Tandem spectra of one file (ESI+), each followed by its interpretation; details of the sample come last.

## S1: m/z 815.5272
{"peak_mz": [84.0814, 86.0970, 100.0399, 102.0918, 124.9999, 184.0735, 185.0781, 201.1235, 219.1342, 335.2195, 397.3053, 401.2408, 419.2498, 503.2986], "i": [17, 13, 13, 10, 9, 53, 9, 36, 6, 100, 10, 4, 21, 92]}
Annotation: Fragments with one fitting formula: 102.0918 C5H12NO+, 100.0399 C4H6NO2+, 86.0970 C5H12N+. No formula scored well. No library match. RT 688 s.

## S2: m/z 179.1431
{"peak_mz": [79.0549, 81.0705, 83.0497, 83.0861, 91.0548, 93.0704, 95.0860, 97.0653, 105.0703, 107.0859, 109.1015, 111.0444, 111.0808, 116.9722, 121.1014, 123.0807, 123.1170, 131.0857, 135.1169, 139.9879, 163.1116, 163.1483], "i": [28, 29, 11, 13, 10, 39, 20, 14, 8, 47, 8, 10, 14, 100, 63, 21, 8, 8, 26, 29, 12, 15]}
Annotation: Ion formula C12H19O+; adduct and structure open. RT 689 s.
Peaks: 163.1116 = C11H15O+ (loss of CH4); 135.1169 = C10H15+ (loss of C2H4O); 131.0857 = C10H11+ (loss of C2H8O); 123.1170 = C9H15+ (loss of C3H4O); 123.0807 = C8H11O+ (loss of C4H8); 121.1014 = C9H13+ (loss of C3H6O); 111.0808 = C7H11O+ (loss of C5H8); 109.1015 = C8H13+ (loss of C4H6O); 107.0859 = C8H11+ (loss of C4H8O); 105.0703 = C8H9+ (loss of C4H10O); 97.0653 = C6H9O+ (loss of C6H10); 95.0860 = C7H11+ (loss of C5H8O); 93.0704 = C7H9+ (loss of C5H10O); 91.0548 = C7H7+ (loss of C5H12O); 83.0861 = C6H11+ (loss of C6H8O); 83.0497 = C5H7O+ (loss of C7H12); 81.0705 = C6H9+ (loss of C6H10O); 79.0549 = C6H7+

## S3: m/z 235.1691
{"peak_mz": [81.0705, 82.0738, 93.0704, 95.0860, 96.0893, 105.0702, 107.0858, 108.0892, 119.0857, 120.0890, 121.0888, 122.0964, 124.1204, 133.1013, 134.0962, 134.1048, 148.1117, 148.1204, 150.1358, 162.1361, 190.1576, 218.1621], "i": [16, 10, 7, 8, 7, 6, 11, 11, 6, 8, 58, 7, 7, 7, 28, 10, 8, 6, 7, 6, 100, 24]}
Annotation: Ion C15H23O2+, likely [M+H]+ of C15H22O2; structure open. Much of the strong signal is not assigned to this ion. RT 690 s.

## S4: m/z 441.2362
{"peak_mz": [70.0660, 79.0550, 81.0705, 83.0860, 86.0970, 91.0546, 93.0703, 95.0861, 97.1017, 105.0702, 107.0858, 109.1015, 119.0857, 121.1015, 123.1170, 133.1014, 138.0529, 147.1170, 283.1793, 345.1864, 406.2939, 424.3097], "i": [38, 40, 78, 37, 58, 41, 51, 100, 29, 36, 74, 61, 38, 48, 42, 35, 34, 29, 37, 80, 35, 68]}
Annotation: Fragments with one fitting formula: 147.1170 C11H15+, 133.1014 C10H13+, 123.1170 C9H15+, 121.1015 C9H13+, 119.0857 C9H11+, 109.1015 C8H13+, 107.0858 C8H11+, 105.0702 C8H9+, 97.1017 C7H13+, 95.0861 C7H11+, 93.0703 C7H9+, 91.0546 C7H7+, 86.0970 C5H12N+, 83.0860 C6H11+. Possible markers: 91.0546 (benzyl or tropylium), 86.0970 (leucine or isoleucine immonium). No formula scored well. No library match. RT 691 s.

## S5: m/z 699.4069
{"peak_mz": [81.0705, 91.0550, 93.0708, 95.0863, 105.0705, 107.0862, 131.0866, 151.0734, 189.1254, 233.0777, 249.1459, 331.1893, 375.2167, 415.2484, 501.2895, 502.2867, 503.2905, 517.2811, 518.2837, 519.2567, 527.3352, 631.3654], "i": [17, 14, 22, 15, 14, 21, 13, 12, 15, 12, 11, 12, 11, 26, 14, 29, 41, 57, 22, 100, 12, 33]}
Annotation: Fragments with one fitting formula: 105.0705 C8H9+. No formula scored well. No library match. RT 692 s.

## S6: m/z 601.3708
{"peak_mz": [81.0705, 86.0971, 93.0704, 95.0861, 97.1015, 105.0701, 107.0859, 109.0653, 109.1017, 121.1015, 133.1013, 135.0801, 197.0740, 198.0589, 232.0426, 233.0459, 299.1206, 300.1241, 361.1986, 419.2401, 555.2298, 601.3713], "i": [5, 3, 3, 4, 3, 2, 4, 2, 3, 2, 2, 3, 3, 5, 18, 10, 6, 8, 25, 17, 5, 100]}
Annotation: Fragments with one fitting formula: 133.1013 C10H13+, 121.1015 C9H13+, 109.1017 C8H13+, 109.0653 C7H9O+, 107.0859 C8H11+, 105.0701 C8H9+, 97.1015 C7H13+, 95.0861 C7H11+, 93.0704 C7H9+. No formula scored well. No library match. RT 692 s.

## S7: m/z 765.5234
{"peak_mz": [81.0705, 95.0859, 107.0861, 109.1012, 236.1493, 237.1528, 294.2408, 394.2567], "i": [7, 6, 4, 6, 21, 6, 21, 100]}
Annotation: Best ion formula, uncertain: C40H74N2NaO10+. Another ion of the same compound would help confirm this. RT 693 s.
Peaks: 394.2567 = C20H37NNaO5+; 294.2408 = C16H33NNaO2+; 236.1493 = C10H22NO5+; 109.1012 = C8H13+; 107.0861 = C8H11+; 95.0859 = C7H11+; 81.0705 = C6H9+

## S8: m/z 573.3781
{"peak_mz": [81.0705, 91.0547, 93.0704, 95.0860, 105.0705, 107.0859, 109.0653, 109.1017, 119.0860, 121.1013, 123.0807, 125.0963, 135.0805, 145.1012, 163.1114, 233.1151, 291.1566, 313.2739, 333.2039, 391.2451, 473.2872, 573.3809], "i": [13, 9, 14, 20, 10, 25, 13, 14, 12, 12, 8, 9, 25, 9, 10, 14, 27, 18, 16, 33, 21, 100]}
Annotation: Fragments with one fitting formula: 145.1012 C11H13+, 135.0805 C9H11O+, 125.0963 C8H13O+, 123.0807 C8H11O+, 121.1013 C9H13+, 119.0860 C9H11+, 109.1017 C8H13+, 109.0653 C7H9O+, 107.0859 C8H11+, 95.0860 C7H11+, 93.0704 C7H9+, 91.0547 C7H7+. Possible markers: 91.0547 (benzyl or tropylium). No formula scored well. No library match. RT 694 s.

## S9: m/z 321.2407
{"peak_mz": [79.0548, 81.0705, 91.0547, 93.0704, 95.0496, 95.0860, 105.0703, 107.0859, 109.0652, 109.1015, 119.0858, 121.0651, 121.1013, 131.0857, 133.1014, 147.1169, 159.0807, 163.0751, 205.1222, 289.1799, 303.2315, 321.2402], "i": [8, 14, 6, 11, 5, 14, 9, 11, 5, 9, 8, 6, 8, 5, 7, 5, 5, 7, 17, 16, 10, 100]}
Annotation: Losses from the precursor: H2O to 303.2315. Fragments with one fitting formula: 147.1169 C11H15+, 133.1014 C10H13+, 131.0857 C10H11+, 121.1013 C9H13+, 121.0651 C8H9O+, 119.0858 C9H11+, 109.1015 C8H13+, 109.0652 C7H9O+, 107.0859 C8H11+, 105.0703 C8H9+, 95.0860 C7H11+, 95.0496 C6H7O+, 93.0704 C7H9+, 91.0547 C7H7+. Possible markers: 91.0547 (benzyl or tropylium). No formula scored well. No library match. RT 697 s.

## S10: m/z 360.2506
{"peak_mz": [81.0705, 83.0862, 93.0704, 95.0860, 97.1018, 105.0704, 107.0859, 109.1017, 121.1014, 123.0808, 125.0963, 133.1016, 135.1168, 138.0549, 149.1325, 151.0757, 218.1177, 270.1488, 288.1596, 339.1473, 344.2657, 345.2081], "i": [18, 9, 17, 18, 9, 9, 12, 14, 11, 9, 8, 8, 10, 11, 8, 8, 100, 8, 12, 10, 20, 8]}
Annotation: Best ion formula, uncertain: C20H35NNaO3+. Another ion of the same compound would help confirm this. Much of the strong signal is not assigned to this ion. RT 698 s.

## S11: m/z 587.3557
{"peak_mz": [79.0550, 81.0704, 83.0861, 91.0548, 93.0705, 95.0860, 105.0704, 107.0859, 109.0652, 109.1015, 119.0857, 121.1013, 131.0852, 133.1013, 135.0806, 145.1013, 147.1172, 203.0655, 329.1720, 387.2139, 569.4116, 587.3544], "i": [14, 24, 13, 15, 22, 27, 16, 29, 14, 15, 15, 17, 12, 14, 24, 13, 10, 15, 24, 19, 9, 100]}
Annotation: Best ion formula, uncertain: C32H52NaO8+. RT 703 s.
Peaks: 587.3544 = C32H52NaO8+ precursor; 387.2139 = C21H32NaO5+; 329.1720 = C18H26NaO4+; 147.1172 = C11H15+; 145.1013 = C11H13+; 135.0806 = C9H11O+; 133.1013 = C10H13+; 131.0852 = C10H11+; 121.1013 = C9H13+; 119.0857 = C9H11+; 109.1015 = C8H13+; 109.0652 = C7H9O+; 107.0859 = C8H11+; 105.0704 = C8H9+; 95.0860 = C7H11+; 93.0705 = C7H9+; 91.0548 = C7H7+; 83.0861 = C6H11+; 81.0704 = C6H9+; 79.0550 = C6H7+

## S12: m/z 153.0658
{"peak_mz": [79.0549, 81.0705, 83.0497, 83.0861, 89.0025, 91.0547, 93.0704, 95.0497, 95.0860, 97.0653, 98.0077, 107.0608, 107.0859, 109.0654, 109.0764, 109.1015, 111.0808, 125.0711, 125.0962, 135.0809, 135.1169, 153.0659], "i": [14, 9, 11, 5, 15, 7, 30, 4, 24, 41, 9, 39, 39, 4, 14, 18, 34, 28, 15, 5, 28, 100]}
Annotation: Ion C7H9N2O2+, likely [M+H]+ of C7H8N2O2; structure open. RT 704 s.

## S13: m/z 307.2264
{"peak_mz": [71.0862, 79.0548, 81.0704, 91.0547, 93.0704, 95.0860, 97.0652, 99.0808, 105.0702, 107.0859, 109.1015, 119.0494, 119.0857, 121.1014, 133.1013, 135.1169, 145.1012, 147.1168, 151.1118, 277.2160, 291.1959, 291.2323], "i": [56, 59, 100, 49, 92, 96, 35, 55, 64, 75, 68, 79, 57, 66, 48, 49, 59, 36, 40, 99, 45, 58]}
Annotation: A weak lead: MG 16:3, C19H32O4, [M+H-H2O]+. RT 706 s.
Peaks: 291.1959 = C18H27O3+ (loss of CH4); 277.2160 = C18H29O2+ (loss of CH2O); 151.1118 = C10H15O+; 147.1168 = C11H15+; 145.1012 = C11H13+; 135.1169 = C10H15+; 133.1013 = C10H13+; 121.1014 = C9H13+; 119.0857 = C9H11+; 119.0494 = C8H7O+; 109.1015 = C8H13+; 107.0859 = C8H11+; 105.0702 = C8H9+; 99.0808 = C6H11O+; 97.0652 = C6H9O+; 95.0860 = C7H11+; 93.0704 = C7H9+; 91.0547 = C7H7+; 81.0704 = C6H9+; 79.0548 = C6H7+; 71.0862 = C5H11+

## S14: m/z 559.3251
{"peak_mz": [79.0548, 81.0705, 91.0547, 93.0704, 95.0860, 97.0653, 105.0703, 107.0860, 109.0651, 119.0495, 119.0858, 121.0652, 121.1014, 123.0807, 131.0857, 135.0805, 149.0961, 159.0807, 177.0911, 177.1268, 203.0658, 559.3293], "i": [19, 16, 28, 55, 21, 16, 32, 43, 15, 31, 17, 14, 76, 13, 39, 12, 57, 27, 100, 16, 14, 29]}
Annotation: Fragments with one fitting formula: 149.0961 C10H13O+, 135.0805 C9H11O+, 131.0857 C10H11+, 123.0807 C8H11O+, 121.1014 C9H13+, 121.0652 C8H9O+, 119.0858 C9H11+, 109.0651 C7H9O+, 107.0860 C8H11+, 105.0703 C8H9+, 97.0653 C6H9O+, 95.0860 C7H11+, 93.0704 C7H9+, 91.0547 C7H7+. Possible markers: 91.0547 (benzyl or tropylium). Formula candidates: C32H47O8+ (score 0.18, explains 85%). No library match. RT 706 s.

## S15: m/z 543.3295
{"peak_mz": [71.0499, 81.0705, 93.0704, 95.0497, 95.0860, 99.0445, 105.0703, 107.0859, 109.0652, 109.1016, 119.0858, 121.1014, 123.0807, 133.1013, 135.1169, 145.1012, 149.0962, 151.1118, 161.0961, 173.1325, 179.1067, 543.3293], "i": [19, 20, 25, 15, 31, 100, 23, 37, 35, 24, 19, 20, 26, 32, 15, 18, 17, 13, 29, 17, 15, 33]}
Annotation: Best ion formula, uncertain: C32H47O7+. The call may need more than this one scan. RT 707 s.
Peaks: 543.3293 = C32H47O7+ precursor; 179.1067 = C11H15O2+; 173.1325 = C13H17+; 161.0961 = C11H13O+; 151.1118 = C10H15O+; 149.0962 = C10H13O+; 145.1012 = C11H13+; 135.1169 = C10H15+; 133.1013 = C10H13+; 123.0807 = C8H11O+; 121.1014 = C9H13+; 119.0858 = C9H11+; 109.1016 = C8H13+; 109.0652 = C7H9O+; 107.0859 = C8H11+; 105.0703 = C8H9+; 99.0445 = C5H7O2+; 95.0860 = C7H11+; 95.0497 = C6H7O+; 93.0704 = C7H9+; 81.0705 = C6H9+; 71.0499 = C4H7O+

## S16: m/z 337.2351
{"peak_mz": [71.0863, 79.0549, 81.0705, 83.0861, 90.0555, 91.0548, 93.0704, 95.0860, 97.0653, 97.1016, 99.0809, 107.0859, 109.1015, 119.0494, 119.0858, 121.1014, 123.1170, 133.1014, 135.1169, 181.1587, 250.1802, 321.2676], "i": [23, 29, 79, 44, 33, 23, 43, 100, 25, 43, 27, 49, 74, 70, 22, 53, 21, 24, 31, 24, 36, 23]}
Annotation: Best ion formula, uncertain: C18H34NaO4+. The call may need more than this one scan. RT 707 s.
Peaks: 181.1587 = C12H21O+; 135.1169 = C10H15+; 133.1014 = C10H13+; 123.1170 = C9H15+; 121.1014 = C9H13+; 119.0858 = C9H11+; 119.0494 = C8H7O+; 109.1015 = C8H13+; 107.0859 = C8H11+; 99.0809 = C6H11O+; 97.1016 = C7H13+; 97.0653 = C6H9O+; 95.0860 = C7H11+; 93.0704 = C7H9+; 91.0548 = C7H7+; 83.0861 = C6H11+; 81.0705 = C6H9+; 79.0549 = C6H7+; 71.0863 = C5H11+

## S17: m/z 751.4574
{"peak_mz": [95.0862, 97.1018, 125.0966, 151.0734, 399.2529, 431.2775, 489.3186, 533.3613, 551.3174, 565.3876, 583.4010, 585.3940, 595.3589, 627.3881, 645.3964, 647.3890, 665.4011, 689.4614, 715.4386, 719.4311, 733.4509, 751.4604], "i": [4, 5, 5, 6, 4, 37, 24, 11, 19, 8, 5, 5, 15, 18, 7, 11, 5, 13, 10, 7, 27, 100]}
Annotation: Best ion formula, uncertain: C39H68NaO12+. RT 708 s.
Peaks: 751.4604 = C39H68NaO12+ precursor; 733.4509 = C39H66NaO11+ (loss of H2O); 689.4614 = C38H66NaO9+ (loss of CH2O3); 645.3964 = C35H58NaO9+; 627.3881 = C37H55O8+; 583.4010 = C36H55O6+; 565.3876 = C36H53O5+; 489.3186 = C27H46NaO6+; 431.2775 = C24H40NaO5+; 399.2529 = C25H35O4+; 151.0734 = C7H12NaO2+; 125.0966 = C8H13O+; 97.1018 = C7H13+; 95.0862 = C7H11+
Structure candidates for C39H68O12 [M+Na]+, most likely first: 0.10 CCC1(C2OC(C3OC(CO)(OCCOC)C(C)CC3C)CC2C)CCC(C2(C)CCC3(CC(O)C(C)C(C(C)C(OC)C(C)C(=O)O)O3)O2)O1; 0.90 not listed

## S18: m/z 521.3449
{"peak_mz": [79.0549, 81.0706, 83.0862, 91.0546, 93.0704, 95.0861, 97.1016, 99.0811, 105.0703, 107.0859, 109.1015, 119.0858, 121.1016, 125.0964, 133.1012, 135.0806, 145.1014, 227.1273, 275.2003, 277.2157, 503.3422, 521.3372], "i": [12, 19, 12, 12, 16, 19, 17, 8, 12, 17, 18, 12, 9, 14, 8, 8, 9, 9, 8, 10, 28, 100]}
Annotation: Fragments with one fitting formula: 145.1014 C11H13+, 135.0806 C9H11O+, 133.1012 C10H13+, 125.0964 C8H13O+, 121.1016 C9H13+, 119.0858 C9H11+, 109.1015 C8H13+, 107.0859 C8H11+, 105.0703 C8H9+, 97.1016 C7H13+, 95.0861 C7H11+, 93.0704 C7H9+, 91.0546 C7H7+. Possible markers: 91.0546 (benzyl or tropylium). No formula scored well. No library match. RT 709 s.

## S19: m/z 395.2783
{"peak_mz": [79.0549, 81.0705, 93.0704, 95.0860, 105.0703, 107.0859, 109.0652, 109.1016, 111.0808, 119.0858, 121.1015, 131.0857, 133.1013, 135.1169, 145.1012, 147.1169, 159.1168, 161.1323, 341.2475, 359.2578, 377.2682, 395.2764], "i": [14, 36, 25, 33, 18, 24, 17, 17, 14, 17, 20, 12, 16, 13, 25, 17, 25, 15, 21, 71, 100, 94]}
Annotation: Losses from the precursor: H2O to 377.2682, 2 H2O to 359.2578, 3 H2O to 341.2475. Fragments with one fitting formula: 161.1323 C12H17+, 159.1168 C12H15+, 147.1169 C11H15+, 145.1012 C11H13+, 135.1169 C10H15+, 133.1013 C10H13+, 131.0857 C10H11+, 121.1015 C9H13+, 119.0858 C9H11+, 111.0808 C7H11O+, 109.1016 C8H13+, 109.0652 C7H9O+, 107.0859 C8H11+, 105.0703 C8H9+, 95.0860 C7H11+, 93.0704 C7H9+. No formula scored well. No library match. RT 713 s.

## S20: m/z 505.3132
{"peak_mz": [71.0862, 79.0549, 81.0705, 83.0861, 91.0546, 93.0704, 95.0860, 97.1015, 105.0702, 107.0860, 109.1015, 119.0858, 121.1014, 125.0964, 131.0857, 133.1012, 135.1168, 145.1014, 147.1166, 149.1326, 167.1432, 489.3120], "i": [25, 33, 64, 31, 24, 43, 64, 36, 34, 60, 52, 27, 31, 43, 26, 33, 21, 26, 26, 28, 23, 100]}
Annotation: Fragments with one fitting formula: 167.1432 C11H19O+, 149.1326 C11H17+, 147.1166 C11H15+, 145.1014 C11H13+, 135.1168 C10H15+, 133.1012 C10H13+, 131.0857 C10H11+, 125.0964 C8H13O+, 121.1014 C9H13+, 119.0858 C9H11+, 109.1015 C8H13+, 107.0860 C8H11+, 105.0702 C8H9+, 97.1015 C7H13+, 95.0860 C7H11+, 93.0704 C7H9+, 91.0546 C7H7+. Possible markers: 91.0546 (benzyl or tropylium). No formula scored well. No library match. RT 714 s.

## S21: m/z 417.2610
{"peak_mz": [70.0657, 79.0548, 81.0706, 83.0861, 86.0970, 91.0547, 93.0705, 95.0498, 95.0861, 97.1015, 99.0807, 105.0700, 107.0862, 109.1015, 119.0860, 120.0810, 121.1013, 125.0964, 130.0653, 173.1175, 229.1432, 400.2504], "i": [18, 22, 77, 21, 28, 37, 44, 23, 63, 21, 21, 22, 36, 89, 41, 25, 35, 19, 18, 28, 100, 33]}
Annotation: Fragments with one fitting formula: 173.1175 C9H17O3+, 130.0653 C9H8N+, 125.0964 C8H13O+, 121.1013 C9H13+, 120.0810 C8H10N+, 119.0860 C9H11+, 109.1015 C8H13+, 105.0700 C8H9+, 99.0807 C6H11O+, 97.1015 C7H13+, 95.0861 C7H11+, 91.0547 C7H7+, 86.0970 C5H12N+, 83.0861 C6H11+, 79.0548 C6H7+, 70.0657 C4H8N+. Possible markers: 130.0653 (indole methylene), 120.0810 (phenylalanine immonium), 91.0547 (benzyl or tropylium). No formula scored well. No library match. RT 715 s.

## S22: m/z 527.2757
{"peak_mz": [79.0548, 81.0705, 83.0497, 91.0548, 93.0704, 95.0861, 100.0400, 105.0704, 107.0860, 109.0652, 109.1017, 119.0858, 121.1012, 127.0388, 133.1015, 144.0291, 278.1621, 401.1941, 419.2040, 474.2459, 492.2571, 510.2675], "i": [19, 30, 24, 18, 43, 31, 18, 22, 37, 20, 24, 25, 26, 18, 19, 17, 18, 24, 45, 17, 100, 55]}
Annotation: Best ion formula, uncertain: C29H39N2O7+. RT 716 s.
Peaks: 278.1621 = C15H22N2O3+•; 144.0291 = C5H6NO4+; 133.1015 = C10H13+; 127.0388 = C6H7O3+; 121.1012 = C9H13+; 119.0858 = C9H11+; 109.1017 = C8H13+; 109.0652 = C7H9O+; 107.0860 = C8H11+; 105.0704 = C8H9+; 100.0400 = C4H6NO2+; 95.0861 = C7H11+; 93.0704 = C7H9+; 91.0548 = C7H7+; 83.0497 = C5H7O+; 81.0705 = C6H9+; 79.0548 = C6H7+

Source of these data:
Species: Streptomyces clavuligerus
Genotype: wild type
Strain: ATCC 27064
Data set: Streptomyces clavuligerus Lab
Repository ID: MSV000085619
